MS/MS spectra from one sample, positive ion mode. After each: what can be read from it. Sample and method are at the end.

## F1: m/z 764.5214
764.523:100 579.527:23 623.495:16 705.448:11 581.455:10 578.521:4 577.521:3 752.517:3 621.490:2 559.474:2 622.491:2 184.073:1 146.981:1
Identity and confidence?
Likely formula C41H76NO8P ([M+Na]+, ion C41H76NNaO8P+). Confidence 0.88. It comes off at 5.7 min.

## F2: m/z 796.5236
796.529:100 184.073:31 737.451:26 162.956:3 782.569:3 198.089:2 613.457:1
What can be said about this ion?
Tentatively the lipid PC 34:2 (C42H80NO8P, [M+K]+). This ion alone may not settle the call. Confidence 0.61. It comes off at 6.3 min.

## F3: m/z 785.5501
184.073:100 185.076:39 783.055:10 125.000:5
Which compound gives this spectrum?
Ion formula probably C42H78N2O9P+. Confidence 0.77. It comes off at 6.6 min.

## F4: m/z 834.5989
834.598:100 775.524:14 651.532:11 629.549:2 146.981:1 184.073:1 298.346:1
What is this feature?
Assigned ions: 775.524 C43H77NaO8P+, 298.346 C20H44N+, 146.981 C2H5NaO4P+. Ion formula probably C46H86NNaO8P+. Class: Glycerophospholipids. Confidence 0.59. It comes off at 7.1 min.

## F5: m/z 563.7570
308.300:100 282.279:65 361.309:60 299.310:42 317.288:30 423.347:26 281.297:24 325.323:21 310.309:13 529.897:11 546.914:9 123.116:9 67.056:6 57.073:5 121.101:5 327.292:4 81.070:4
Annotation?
Low-mass fragments fit 123.116 C9H15+, 121.101 C9H13+. It comes off at 7.9 min.

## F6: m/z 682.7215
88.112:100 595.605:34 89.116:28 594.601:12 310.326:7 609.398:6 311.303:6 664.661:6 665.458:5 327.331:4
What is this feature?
Ranked ion formulas (unconfirmed): C48H92N+, score 0.20. Low-mass fragments fit 88.112 C5H14N+. It comes off at 8.3 min.

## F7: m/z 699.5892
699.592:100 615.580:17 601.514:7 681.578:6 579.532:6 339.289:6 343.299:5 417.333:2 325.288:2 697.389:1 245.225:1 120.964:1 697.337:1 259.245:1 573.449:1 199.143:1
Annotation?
Ranked ion formulas (unconfirmed): C40H79N2O7+, score 0.74. Top candidate: [M+H]+ of C40H78N2O7. Under C40H79N2O7+: fragments: 681.578 C40H77N2O6+, 579.532 C37H71O4+, 339.289 C21H39O3+. Precursor loses H2O to 681.578. It comes off at 8.5 min.

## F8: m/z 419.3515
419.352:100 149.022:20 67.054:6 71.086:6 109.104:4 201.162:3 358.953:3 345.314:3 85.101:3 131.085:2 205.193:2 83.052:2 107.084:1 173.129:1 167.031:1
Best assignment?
Fragment formulas: 345.314 C24H41O+, 201.162 C15H21+, 131.085 C10H11+, 85.101 C6H13+, 71.086 C5H11+, 67.054 C5H7+. Likely formula C27H46O3 ([M+H]+, ion C27H47O3+). It comes off at 8.7 min.

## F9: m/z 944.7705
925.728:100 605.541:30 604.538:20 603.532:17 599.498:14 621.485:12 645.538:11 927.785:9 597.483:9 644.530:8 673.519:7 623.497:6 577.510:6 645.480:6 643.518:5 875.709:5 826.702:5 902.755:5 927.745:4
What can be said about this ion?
Ion formula C61H102NO6+; adduct and structure open. This scan alone may not settle the call. It comes off at 10.1 min.

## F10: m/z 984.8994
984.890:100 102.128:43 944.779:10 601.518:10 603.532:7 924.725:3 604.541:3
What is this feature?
Main product ions: 603.532 C39H71O4+, 601.518 C39H69O4+. Ion formula probably C63H118NO6+. Class: Glycerolipids. Confidence 0.87. It comes off at 10.5 min.

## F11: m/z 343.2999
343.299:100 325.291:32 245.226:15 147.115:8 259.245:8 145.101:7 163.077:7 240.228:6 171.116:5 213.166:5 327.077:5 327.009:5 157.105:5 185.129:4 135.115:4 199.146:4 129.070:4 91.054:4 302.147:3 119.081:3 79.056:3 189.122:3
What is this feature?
Low-mass fragments fit 171.116 C13H15+, 145.101 C11H13+, 129.070 C10H9+. It comes off at 10.8 min.

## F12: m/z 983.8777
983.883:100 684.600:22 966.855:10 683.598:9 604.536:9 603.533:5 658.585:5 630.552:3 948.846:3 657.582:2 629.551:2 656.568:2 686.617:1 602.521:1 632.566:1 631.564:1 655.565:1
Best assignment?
Ion formula probably C63H116NO6+. It comes off at 10.9 min.

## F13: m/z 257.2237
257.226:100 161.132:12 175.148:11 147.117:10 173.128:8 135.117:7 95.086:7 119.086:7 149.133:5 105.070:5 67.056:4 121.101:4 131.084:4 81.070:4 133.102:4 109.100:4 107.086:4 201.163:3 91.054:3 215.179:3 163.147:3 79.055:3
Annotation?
Ranked ion formulas (unconfirmed): C14H29N2O2+, score 0.13. Low-mass fragments fit 161.132 C12H17+, 135.117 C10H15+, 95.086 C7H11+. It comes off at 11.0 min.

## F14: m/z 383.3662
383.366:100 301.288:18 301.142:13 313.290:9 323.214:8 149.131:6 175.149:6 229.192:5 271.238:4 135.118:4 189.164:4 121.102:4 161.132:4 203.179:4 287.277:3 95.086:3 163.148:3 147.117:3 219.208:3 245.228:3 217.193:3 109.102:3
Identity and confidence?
Low-mass fragments fit 161.132 C12H17+, 121.102 C9H13+, 95.086 C7H11+. It comes off at 11.0 min.

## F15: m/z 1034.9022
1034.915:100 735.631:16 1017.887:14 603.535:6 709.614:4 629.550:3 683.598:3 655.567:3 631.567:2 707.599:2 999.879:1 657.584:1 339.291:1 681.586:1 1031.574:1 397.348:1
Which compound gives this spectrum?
Ion formula probably C67H118NO6+. It comes off at 11.0 min.

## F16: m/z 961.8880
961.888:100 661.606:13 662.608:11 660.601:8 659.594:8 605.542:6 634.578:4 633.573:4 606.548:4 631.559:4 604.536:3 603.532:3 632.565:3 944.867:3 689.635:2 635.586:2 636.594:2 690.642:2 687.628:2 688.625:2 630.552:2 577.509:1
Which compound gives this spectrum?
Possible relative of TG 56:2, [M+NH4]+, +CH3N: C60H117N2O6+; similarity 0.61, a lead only. It comes off at 11.1 min.

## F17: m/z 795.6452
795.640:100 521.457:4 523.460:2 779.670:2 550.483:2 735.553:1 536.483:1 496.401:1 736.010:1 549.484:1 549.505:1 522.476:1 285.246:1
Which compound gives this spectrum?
Ion formula probably C53H88KO2+. This ion alone may not settle the call. It comes off at 11.4 min.

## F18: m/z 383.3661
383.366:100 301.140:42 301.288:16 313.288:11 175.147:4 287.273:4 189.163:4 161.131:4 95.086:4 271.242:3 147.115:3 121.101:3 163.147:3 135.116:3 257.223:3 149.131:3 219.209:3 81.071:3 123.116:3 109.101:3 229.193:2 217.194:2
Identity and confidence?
Low-mass fragments fit 161.131 C12H17+, 121.101 C9H13+, 95.086 C7H11+. It comes off at 11.5 min.

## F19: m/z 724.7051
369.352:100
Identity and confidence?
Ranked ion formulas (unconfirmed): C48H90N3O+, score 0.12. It comes off at 11.6 min.

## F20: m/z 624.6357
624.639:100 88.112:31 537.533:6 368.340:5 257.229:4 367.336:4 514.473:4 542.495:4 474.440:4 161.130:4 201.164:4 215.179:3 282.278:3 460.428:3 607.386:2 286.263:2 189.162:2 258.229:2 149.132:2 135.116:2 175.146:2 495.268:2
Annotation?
Low-mass fragments fit 149.132 C11H17+, 135.116 C10H15+, 88.112 C5H14N+. It comes off at 11.8 min.

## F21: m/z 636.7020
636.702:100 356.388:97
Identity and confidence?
Ion formula probably C43H90NO+. Confidence 0.83. It comes off at 11.8 min.

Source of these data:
Organism: Homo sapiens
Medium: delipidated serum DMEM
Treatment: oleic acid
Genotype: PPP1R3B overexpression
Material: cells
Strain: Huh7 Lok cell line
Time: 24 h
Method: QTOF positive mode
Dose: 200 uM
Project: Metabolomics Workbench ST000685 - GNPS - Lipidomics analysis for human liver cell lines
